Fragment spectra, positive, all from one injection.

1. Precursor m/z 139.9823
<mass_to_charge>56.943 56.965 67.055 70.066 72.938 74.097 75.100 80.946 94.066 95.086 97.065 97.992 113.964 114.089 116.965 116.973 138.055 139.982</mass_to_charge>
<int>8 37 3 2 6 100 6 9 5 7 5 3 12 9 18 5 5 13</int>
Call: Reads as inorganic or metal-containing ion. A better scan would help confirm this. tR 2.3 min.

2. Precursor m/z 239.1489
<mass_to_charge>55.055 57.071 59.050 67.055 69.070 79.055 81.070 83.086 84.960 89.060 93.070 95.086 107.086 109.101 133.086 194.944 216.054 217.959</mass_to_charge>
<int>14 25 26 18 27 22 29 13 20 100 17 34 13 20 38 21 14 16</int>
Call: Tentative composition C10H23O6+. tR 2.3 min.
Fragment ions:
  55.055 C4H7+ loss of C6H16O6
  57.071 C4H9+ loss of C6H14O6
  59.050 C3H7O+ loss of C7H16O5
  67.055 C5H7+ loss of C5H16O6
  69.070 C5H9+ loss of C5H14O6
  79.055 C6H7+ loss of C4H16O6
  81.070 C6H9+ loss of C4H14O6
  83.086 C6H11+ loss of C4H12O6
  89.060 C4H9O2+ loss of C6H14O4
  93.070 C7H9+ loss of C3H14O6
  95.086 C7H11+ loss of C3H12O6
  107.086 C8H11+ loss of C2H12O6
  109.101 C8H13+ loss of C2H10O6
  133.086 C6H13O3+ loss of C4H10O3

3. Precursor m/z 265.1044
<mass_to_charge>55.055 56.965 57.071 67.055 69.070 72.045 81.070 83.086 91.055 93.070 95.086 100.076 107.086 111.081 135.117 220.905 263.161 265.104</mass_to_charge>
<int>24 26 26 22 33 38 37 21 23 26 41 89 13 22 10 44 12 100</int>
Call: Tentative composition C12H18NaO5+. A better scan would help confirm this. tR 2.3 min.
Fragment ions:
  55.055 C4H7+
  57.071 C4H9+
  67.055 C5H7+ loss of C7H11NaO5
  69.070 C5H9+ loss of C7H9NaO5
  81.070 C6H9+ loss of C6H9NaO5
  83.086 C6H11+ loss of C6H7NaO5
  91.055 C7H7+ loss of C5H11NaO5
  93.070 C7H9+ loss of C5H9NaO5
  95.086 C7H11+ loss of C5H7NaO5
  107.086 C8H11+ loss of C4H7NaO5
  111.081 C7H11O+ loss of C5H7NaO4
  135.117 C10H15+ loss of C2H3NaO5
  265.104 precursor

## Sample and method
Instrument: Q Exactive Plus
Run details: method: C8 column, positive mode, Q Exactive Plus; run type: pooled QC
Title: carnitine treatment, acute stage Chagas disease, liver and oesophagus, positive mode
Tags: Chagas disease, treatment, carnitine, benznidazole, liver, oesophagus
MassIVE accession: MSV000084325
